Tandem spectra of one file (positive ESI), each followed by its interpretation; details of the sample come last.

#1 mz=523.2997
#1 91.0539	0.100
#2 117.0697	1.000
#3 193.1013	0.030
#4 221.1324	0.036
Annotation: Tentative formulas, best first: C39H39O+ (90% of fragment height); C27H43N2O8+ (90% of fragment height). The first would be C39H38O as [M+H]+. Under C39H39O+: main product ions: 117.0697 C9H9+, 91.0539 C7H7+. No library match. Eluted at 30.4 min.

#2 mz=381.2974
#1 97.1008	0.050 <C7H13+>
#2 107.0856	0.025 <C8H11+>
#3 109.1011	0.073 <C8H13+>
#4 111.1166	0.036 <C8H15+>
#5 121.1011	0.024 <C9H13+>
#6 123.1167	0.086 <C9H15+>
#7 125.0597	0.046 <C7H9O2+>
#8 125.1321	0.015 <C9H17+>
#9 128.9534	0.035
#10 135.1169	0.029 <C10H15+>
#11 137.1326	0.049 <C10H17+>
#12 149.0605	0.023
#13 149.1323	0.025 <C11H17+>
#14 151.1114	0.017 <C10H15O+>
#15 151.1483	0.036 <C11H19+>
#16 153.0901	0.016 <C9H13O2+>
#17 163.1496	0.022
#18 165.1638	0.015 <C12H21+>
#19 177.1645	0.016 <C13H21+>
#20 179.1790	0.017 <C13H23+>
#21 195.1376	0.024 <C12H19O2+>
#22 268.1671	0.017
#23 335.3309	0.043
#24 338.3773	0.051
#25 339.3803	0.015
#26 340.8800	0.021
#27 363.3250	0.038
#28 381.2978	1.000 <C21H42NaO4+ precursor>
Annotation: Ion formula probably C21H42NaO4+. Eluted at 30.5 min.

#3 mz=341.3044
#1 93.0693	0.013 <C7H9+>
#2 95.0852	0.258 <C7H11+>
#3 97.1008	0.105 <C7H13+>
#4 103.0750	0.041 <C5H11O2+>
#5 109.1010	0.163 <C8H13+>
#6 111.1166	0.059 <C8H15+>
#7 117.0905	0.018 <C6H13O2+>
#8 121.1005	0.011 <C9H13+>
#9 123.1167	0.106 <C9H15+>
#10 125.0964	0.012 <C8H13O+>
#11 128.9533	0.066
#12 135.1167	0.012 <C10H15+>
#13 137.1321	0.034 <C10H17+>
#14 145.1220	0.010
#15 151.1471	0.011 <C11H19+>
#16 153.1380	0.030
#17 154.1244	0.014
#18 155.1180	0.069
#19 163.1476	0.014 <C12H19+>
#20 170.1414	0.021
#21 201.1853	0.011 <C12H25O2+>
#22 228.2328	0.032
#23 234.9200	0.011
#24 249.2577	0.016 <C18H33+ loss of C3H8O3>
#25 267.2679	0.027 <C18H35O+ loss of C3H6O2>
#26 285.2789	0.158 <C18H37O2+ loss of C3H4O>
#27 296.2957	0.017
#28 341.3049	1.000 <C21H41O3+ precursor>
Annotation: Likely the lipid MG 18:0 (C21H42O4, [M+H-H2O]+). Eluted at 30.5 min.

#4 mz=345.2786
#1 149.0341	0.032
#2 173.0721	0.059
#3 201.1270	1.000 <C14H17O+>
#4 219.1422	0.116
#5 289.1337	0.150
#6 327.3228	0.051
Annotation: Ion formula probably C23H37O2+. Eluted at 30.6 min.

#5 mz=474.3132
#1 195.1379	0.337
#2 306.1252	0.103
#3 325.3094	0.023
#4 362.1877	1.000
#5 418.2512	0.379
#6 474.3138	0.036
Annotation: Losses from the precursor: C4H8 to 418.2512. Tentative formulas, best first: C28H45NO3P+ (96% of fragment height). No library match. Eluted at 30.8 min.

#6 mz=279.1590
#1 149.0233	1.000 <C8H5O3+>
#2 163.9443	0.084
#3 180.9826	0.087
#4 183.0486	0.089
#5 238.8892	0.085
#6 264.3067	0.083
Annotation: Likely formula C16H22O4 ([M+H]+, ion C16H23O4+). Likely class: Benzene and substituted derivatives. Eluted at 31.1 min.
Candidates for C16H22O4 [M+H]+, with the chance of each: Diisobutyl phthalate, CC(C)COC(=O)c1ccccc1C(=O)OCC(C)C 0.30; Dibutyl phthalate, CCCCOC(=O)c1ccccc1C(=O)OCCCC 0.07; Octyl hydrogen phthalate, CCCCCCCCOC(=O)c1ccccc1C(=O)O 0.06; MEHP, CCCCC(CC)COC(=O)c1ccccc1C(=O)O 0.05; other 0.52

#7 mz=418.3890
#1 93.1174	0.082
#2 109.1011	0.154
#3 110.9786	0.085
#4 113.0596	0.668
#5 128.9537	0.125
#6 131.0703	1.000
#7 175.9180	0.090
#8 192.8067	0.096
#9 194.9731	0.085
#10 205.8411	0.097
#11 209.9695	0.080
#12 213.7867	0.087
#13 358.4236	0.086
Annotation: Fragments with one fitting formula: 131.0703 C6H11O3+, 113.0596 C6H9O2+, 109.1011 C8H13+. Tentative formulas, best first: C24H52NO4+ (42% of fragment height). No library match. Eluted at 31.1 min.

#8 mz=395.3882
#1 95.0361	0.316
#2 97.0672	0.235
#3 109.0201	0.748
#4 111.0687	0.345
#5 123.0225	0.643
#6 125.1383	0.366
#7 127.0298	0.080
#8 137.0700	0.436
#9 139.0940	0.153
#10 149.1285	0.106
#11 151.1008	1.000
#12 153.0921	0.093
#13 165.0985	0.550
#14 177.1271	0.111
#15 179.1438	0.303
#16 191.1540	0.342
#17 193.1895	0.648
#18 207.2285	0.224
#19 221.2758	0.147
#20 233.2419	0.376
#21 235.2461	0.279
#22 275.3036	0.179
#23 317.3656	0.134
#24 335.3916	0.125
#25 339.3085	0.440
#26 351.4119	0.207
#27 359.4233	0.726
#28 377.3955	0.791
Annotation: Ion formula C26H51O2+; adduct and structure open. A better scan would help confirm this. Much of the strong signal is not assigned to this ion. Eluted at 31.2 min.

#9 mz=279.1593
#1 95.0852	0.285 <C7H11+>
#2 97.1007	0.278 <C7H13+>
#3 109.1012	0.336 <C8H13+>
#4 111.1167	0.233 <C8H15+>
#5 121.0382	0.072
#6 121.1011	0.124 <C9H13+>
#7 123.1167	0.139 <C9H15+>
#8 135.1164	0.273 <C10H15+>
#9 137.1326	0.121 <C10H17+>
#10 149.0232	0.813 <C8H5O3+>
#11 149.1325	0.176 <C11H17+>
#12 158.1166	0.062
#13 164.0326	0.069
#14 165.1638	0.099 <C12H21+>
#15 177.1632	0.105 <C13H21+>
#16 261.2574	1.000
Annotation: Likely formula C16H22O4 ([M+H]+, ion C16H23O4+). Likely class: Benzene and substituted derivatives. Eluted at 32.2 min.
Candidates for C16H22O4 [M+H]+, with the chance of each: Dibutyl phthalate, CCCCOC(=O)c1ccccc1C(=O)OCCCC 0.15; Diisobutyl phthalate, CC(C)COC(=O)c1ccccc1C(=O)OCC(C)C 0.09; MEHP, CCCCC(CC)COC(=O)c1ccccc1C(=O)O 0.05; other 0.71

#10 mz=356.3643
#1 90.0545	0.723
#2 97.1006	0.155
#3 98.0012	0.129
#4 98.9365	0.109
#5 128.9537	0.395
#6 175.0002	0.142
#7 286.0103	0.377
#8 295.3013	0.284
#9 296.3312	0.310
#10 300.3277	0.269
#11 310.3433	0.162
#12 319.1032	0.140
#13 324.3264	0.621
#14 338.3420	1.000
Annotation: Fragments with one fitting formula: 97.1006 C7H13+, 90.0545 C3H8NO2+. No formula scored well. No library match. Eluted at 32.5 min.

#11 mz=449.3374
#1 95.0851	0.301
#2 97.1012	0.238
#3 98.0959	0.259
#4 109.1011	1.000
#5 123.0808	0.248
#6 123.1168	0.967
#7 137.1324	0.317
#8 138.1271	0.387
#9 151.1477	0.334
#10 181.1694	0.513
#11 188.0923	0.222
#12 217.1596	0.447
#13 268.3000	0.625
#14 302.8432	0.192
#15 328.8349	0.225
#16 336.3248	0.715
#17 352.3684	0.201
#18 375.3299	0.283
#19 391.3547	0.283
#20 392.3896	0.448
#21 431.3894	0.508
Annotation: Tentative formulas, best first: C26H45N2O4+ (68% of fragment height). The first would be C26H44N2O4 as [M+H]+. Under C26H45N2O4+: assigned ions: 336.3248 C22H42NO+, 268.3000 C18H38N+, 188.0923 C8H14NO4+, 181.1694 C11H21N2+, 151.1477 C11H19+, 138.1271 C9H16N+, 137.1324 C10H17+, 123.1168 C9H15+, 123.0808 C8H11O+, 109.1011 C8H13+, 98.0959 C6H12N+, 97.1012 C7H13+, 95.0851 C7H11+. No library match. Eluted at 32.9 min.

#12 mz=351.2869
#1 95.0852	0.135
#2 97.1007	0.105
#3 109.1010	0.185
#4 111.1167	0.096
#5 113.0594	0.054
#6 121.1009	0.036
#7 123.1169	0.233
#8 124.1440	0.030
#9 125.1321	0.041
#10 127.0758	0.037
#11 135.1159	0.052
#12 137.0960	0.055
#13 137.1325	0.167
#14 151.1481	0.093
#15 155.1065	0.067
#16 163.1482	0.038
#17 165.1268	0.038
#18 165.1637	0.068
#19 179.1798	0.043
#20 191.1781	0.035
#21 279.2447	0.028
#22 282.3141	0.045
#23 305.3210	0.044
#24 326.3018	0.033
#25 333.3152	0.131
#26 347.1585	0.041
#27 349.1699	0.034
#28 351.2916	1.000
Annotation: Fragments with one fitting formula: 151.1481 C11H19+, 137.1325 C10H17+, 137.0960 C9H13O+, 127.0758 C7H11O2+, 125.1321 C9H17+, 123.1169 C9H15+, 121.1009 C9H13+, 113.0594 C6H9O2+, 111.1167 C8H15+, 109.1010 C8H13+, 97.1007 C7H13+, 95.0852 C7H11+. Tentative formulas, best first: C20H40NaO3+ (78% of fragment height). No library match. Eluted at 33.0 min.

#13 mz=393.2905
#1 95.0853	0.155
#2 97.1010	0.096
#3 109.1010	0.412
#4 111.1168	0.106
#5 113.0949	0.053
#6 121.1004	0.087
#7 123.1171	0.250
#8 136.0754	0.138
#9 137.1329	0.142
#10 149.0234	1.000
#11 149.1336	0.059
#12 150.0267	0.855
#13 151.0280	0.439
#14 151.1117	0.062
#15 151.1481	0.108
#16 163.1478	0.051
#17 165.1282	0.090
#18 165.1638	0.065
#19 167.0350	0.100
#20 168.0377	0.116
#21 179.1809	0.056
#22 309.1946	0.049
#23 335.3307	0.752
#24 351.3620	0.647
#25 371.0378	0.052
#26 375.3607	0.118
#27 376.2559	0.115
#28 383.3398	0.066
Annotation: Fragments with one fitting formula: 165.1638 C12H21+, 163.1478 C12H19+, 151.1481 C11H19+, 151.1117 C10H15O+, 137.1329 C10H17+, 136.0754 C8H10NO+, 123.1171 C9H15+, 121.1004 C9H13+, 111.1168 C8H15+, 109.1010 C8H13+, 97.1010 C7H13+, 95.0853 C7H11+. No formula scored well. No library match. Eluted at 33.1 min.

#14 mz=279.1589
#1 121.1005	0.047 <C9H13+>
#2 149.0234	1.000 <C8H5O3+>
Annotation: Likely formula C16H22O4 ([M+H]+, ion C16H23O4+). Likely class: Benzene and substituted derivatives. A better scan would help confirm this. Eluted at 33.2 min.
Candidates for C16H22O4 [M+H]+, with the chance of each: Dibutyl phthalate, CCCCOC(=O)c1ccccc1C(=O)OCCCC 0.30; Diisobutyl phthalate, CC(C)COC(=O)c1ccccc1C(=O)OCC(C)C 0.05; Octyl hydrogen phthalate, CCCCCCCCOC(=O)c1ccccc1C(=O)O 0.04; other 0.61

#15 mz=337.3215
#1 95.0852	0.013 <C7H11+>
#2 97.1009	0.009 <C7H13+>
#3 99.0550	0.013 <C4H7N2O+>
#4 109.1011	0.015 <C8H13+>
#5 111.1166	0.012 <C8H15+>
#6 123.1168	0.013 <C9H15+>
#7 137.1328	0.006
#8 151.1480	0.008
#9 266.2848	0.011 <C18H36N+ loss of C3H5NO>
#10 268.2999	0.134 <C18H38N+ loss of C3H3NO>
#11 280.2994	0.013 <C19H38N+ loss of C2H3NO>
#12 282.3159	0.007
#13 292.2997	0.006
#14 309.3263	0.216 <C20H41N2+ loss of CO>
#15 319.2968	0.006
#16 337.3214	1.000 <C21H41N2O+ precursor>
Annotation: Likely formula C21H40N2O ([M+H]+, ion C21H41N2O+). Eluted at 33.7 min.
Candidates for C21H40N2O [M+H]+, with the chance of each: CCCCCCCCC=CCCCCCCCCNC(=O)C1CN1 (in silico) 0.11; other 0.89

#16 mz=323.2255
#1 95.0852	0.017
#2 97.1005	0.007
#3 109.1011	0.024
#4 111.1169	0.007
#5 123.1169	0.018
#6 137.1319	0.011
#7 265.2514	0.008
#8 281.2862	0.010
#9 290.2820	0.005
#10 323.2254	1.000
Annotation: Fragments with one fitting formula: 137.1319 C10H17+, 123.1169 C9H15+, 111.1169 C8H15+, 109.1011 C8H13+, 97.1005 C7H13+, 95.0852 C7H11+. Tentative formulas, best first: C17H31N4S+ (82% of fragment height). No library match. Eluted at 33.7 min.

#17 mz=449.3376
#1 97.1012	0.356 <C7H13+>
#2 99.1022	0.245
#3 109.1011	1.000 <C8H13+>
#4 111.0797	0.314 <C7H11O+>
#5 123.1165	0.915 <C9H15+>
#6 171.1167	0.250 <C13H15+>
#7 179.1811	0.289
#8 181.1701	0.441 <C11H21N2+>
#9 268.3001	0.832 <C18H38N+>
#10 296.1533	0.261
#11 313.3359	0.283
#12 375.3235	0.435
#13 431.3979	0.624
Annotation: Ion formula probably C26H45N2O4+. A better scan would help confirm this. Eluted at 33.9 min.

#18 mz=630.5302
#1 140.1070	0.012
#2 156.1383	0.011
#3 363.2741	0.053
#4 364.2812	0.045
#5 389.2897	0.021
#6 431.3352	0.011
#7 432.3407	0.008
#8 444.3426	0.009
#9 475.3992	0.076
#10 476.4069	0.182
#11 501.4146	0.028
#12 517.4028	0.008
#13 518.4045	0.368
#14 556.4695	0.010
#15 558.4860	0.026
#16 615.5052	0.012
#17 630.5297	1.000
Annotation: Tentative formulas, best first: C36H72NO7+ (95% of fragment height). Under C36H72NO7+: peaks explained: 558.4860 C36H64NO3+, 518.4045 C28H56NO7+, 501.4146 C29H57O6+, 475.3992 C27H55O6+, 389.2897 C21H41O6+, 363.2741 C19H39O6+. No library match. Eluted at 34.0 min.

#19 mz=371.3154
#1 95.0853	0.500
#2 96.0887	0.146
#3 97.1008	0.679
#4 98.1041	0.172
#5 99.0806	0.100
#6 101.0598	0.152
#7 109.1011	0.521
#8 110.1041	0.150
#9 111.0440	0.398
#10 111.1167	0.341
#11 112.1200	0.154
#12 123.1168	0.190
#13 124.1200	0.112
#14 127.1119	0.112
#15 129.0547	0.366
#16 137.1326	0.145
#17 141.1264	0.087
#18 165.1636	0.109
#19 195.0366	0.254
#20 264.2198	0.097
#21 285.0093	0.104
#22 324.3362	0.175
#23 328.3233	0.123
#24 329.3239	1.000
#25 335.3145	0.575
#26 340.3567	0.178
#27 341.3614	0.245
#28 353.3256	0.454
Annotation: Likely formula C22H42O4 ([M+H]+, ion C22H43O4+). Eluted at 34.1 min.

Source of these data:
Organism or sample type: Homo sapiens
Acquired on: LTQ Orbitrap Velos
Study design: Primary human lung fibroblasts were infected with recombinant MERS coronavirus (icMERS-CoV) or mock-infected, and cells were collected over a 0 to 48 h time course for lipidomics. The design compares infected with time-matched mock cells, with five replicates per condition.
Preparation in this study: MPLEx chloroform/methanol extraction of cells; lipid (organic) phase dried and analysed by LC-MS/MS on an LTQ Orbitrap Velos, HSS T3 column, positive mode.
Run details: material: primary lung fibroblasts; time: 0 h; treatment: icMERS-CoV infection; method: lipidomics LC-MS/MS, positive mode, HSS T3, LTQ Orbitrap Velos
Title: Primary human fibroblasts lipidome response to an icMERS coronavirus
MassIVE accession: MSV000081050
